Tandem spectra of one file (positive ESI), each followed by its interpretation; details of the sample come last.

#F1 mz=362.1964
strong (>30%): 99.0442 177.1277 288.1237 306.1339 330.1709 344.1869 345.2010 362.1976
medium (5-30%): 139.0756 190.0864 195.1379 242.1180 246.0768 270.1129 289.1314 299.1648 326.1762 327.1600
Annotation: C20H28NO5+; most likely C20H27NO5 as [M+H]+. No structure assigned. Retention 7.2 min.
Peak formulas, by exact mass: 99.0442 C5H7O2+; 139.0756 C8H11O2+; 177.1277 C12H17O+; 190.0864 C11H12NO2+; 195.1379 C12H19O2+; 242.1180 C15H16NO2+; 246.0768 C13H12NO4+; 288.1237 C16H18NO4+ (loss of C4H10O); 289.1314 C16H19NO4+•; 299.1648 C19H23O3+ (loss of CH5NO2); 306.1339 C16H20NO5+ (loss of C4H8); 326.1762 C20H24NO3+ (loss of 2 H2O); 327.1600 C20H23O4+ (loss of H2O + NH3); 330.1709 C19H24NO4+ (loss of CH4O); 344.1869 C20H26NO4+ (loss of H2O); 362.1976 C20H28NO5+ (precursor)

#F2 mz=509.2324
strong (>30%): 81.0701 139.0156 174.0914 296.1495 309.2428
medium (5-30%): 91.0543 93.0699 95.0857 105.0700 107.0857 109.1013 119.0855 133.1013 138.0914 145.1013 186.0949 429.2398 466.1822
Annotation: Low-mass fragments fit 138.0914 C8H12NO+, 133.1013 C10H13+, 119.0855 C9H11+, 109.1013 C8H13+, 107.0857 C8H11+, 105.0700 C8H9+, 95.0857 C7H11+, 93.0699 C7H9+, 91.0543 C7H7+, 81.0701 C6H9+. Retention 9.3 min.

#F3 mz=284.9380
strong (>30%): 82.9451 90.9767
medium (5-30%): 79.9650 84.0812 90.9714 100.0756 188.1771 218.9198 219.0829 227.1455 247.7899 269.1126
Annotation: Reads as inorganic or metal-containing ion. Retention 0.6 min.

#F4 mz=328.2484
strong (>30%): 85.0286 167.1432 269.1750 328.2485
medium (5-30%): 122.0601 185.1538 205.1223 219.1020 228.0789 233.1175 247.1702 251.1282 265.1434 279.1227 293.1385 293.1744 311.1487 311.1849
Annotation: C18H34NO4+; most likely C18H33NO4 as [M+H]+. No structure assigned. Likely class: Fatty Acyls. Retention 7.6 min.
Peak formulas, by exact mass: 85.0286 C4H5O2+; 122.0601 C7H8NO+; 167.1432 C11H19O+; 185.1538 C11H21O2+; 247.1702 C16H23O2+ (loss of C2H11NO2); 269.1750 C15H25O4+ (loss of C3H9N); 328.2485 C18H34NO4+ (precursor)

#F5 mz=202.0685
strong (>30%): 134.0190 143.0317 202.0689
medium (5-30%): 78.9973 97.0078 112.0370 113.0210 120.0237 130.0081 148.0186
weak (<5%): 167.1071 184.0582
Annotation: [M+Na]+ of C6H13NO5; best candidate, uncertain: Glucosamine, NC1C(O)OC(CO)C(O)C1O. Retention 0.6 min.

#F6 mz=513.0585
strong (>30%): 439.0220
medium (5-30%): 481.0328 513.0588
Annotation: Precursor loses CH4O to 481.0328. Formula candidates: C24H18O11P+ (94% of fragment height). Retention 6.5 min.

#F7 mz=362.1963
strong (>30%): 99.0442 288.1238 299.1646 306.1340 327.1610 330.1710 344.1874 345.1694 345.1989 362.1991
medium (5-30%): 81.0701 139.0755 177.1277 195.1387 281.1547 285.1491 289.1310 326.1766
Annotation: Precursor loses NH3 to 345.1694, CH4O to 330.1710, C4H8 to 306.1340. Low-mass fragments fit 139.0755 C8H11O2+, 99.0442 C5H7O2+, 81.0701 C6H9+. Retention 7.6 min.

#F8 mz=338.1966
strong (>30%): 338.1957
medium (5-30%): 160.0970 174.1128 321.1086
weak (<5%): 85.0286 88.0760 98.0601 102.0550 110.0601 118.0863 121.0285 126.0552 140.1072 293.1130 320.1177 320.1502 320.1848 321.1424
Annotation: Best ion formula, uncertain: C18H28NO5+. This ion alone may not settle the call. Retention 0.8 min.
Peak formulas, by exact mass: 85.0286 C4H5O2+; 88.0760 C4H10NO+; 98.0601 C5H8NO+; 102.0550 C4H8NO2+; 110.0601 C6H8NO+; 118.0863 C5H12NO2+; 121.0285 C7H5O2+; 126.0552 C6H8NO2+; 140.1072 C8H14NO+; 160.0970 C7H14NO3+; 174.1128 C8H16NO3+; 338.1957 C18H28NO5+ (precursor)

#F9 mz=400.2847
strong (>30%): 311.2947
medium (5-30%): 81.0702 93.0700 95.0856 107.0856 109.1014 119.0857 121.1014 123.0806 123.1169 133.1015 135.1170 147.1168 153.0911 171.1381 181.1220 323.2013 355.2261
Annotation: Precursor loses C2H7N to 355.2261. Low-mass fragments fit 171.1381 C10H19O2+, 153.0911 C9H13O2+, 147.1168 C11H15+, 135.1170 C10H15+, 133.1015 C10H13+, 123.1169 C9H15+, 123.0806 C8H11O+, 121.1014 C9H13+, 119.0857 C9H11+, 109.1014 C8H13+, 107.0856 C8H11+, 95.0856 C7H11+, 93.0700 C7H9+, 81.0702 C6H9+. Retention 10.6 min.

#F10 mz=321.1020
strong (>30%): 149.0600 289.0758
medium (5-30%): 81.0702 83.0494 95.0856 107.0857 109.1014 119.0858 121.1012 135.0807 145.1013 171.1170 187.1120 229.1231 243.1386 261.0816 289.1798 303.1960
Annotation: Precursor loses CH4O to 289.0758, C2H4O2 to 261.0816. Formula candidates: C14H17N4O3S+ (82% of fragment height). Top candidate: [M+H]+ of C14H16N4O3S. If C14H17N4O3S+: assigned ions: 289.0758 C13H13N4O2S+, 261.0816 C12H13N4OS+, 149.0600 C9H9O2+, 135.0807 C9H11O+, 121.1012 C9H13+, 119.0858 C9H11+, 109.1014 C8H13+, 107.0857 C8H11+, 95.0856 C7H11+, 83.0494 C5H7O+, 81.0702 C6H9+. Retention 9.7 min.

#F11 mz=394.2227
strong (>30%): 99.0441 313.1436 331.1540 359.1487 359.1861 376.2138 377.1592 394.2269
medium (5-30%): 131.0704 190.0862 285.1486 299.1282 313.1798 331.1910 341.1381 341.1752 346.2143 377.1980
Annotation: C21H32NO6+; most likely C21H28O6 as [M+NH4]+. No structure assigned. Retention 6.5 min.
Peak formulas, by exact mass: 99.0441 C5H7O2+; 131.0704 C6H11O3+; 190.0862 C11H12NO2+; 285.1486 C18H21O3+; 299.1282 C18H19O4+ (loss of C3H13NO2); 313.1436 C19H21O4+ (loss of C2H11NO2); 313.1798 C20H25O3+ (loss of CH7NO3); 331.1540 C19H23O5+ (loss of C2H9NO); 331.1910 C20H27O4+ (loss of CH5NO2); 341.1752 C21H25O4+ (loss of 2 H2O + NH3); 359.1861 C21H27O5+ (loss of H2O + NH3); 394.2269 C21H32NO6+ (precursor)

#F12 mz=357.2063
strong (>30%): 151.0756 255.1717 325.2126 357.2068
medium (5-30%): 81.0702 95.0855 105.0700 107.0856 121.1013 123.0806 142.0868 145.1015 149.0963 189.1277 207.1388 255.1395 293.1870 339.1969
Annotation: Ion formula C22H29O4+; adduct and structure open. A better scan would help confirm this. Retention 9.7 min.

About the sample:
Source given for the study: Ocean Environmental Samples
MS platform: Q Exactive
Study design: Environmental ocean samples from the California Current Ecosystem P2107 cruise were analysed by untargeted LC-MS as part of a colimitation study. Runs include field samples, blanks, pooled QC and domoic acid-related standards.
Method: Q Exactive
Project: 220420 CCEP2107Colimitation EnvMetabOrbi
Keywords: Ocean
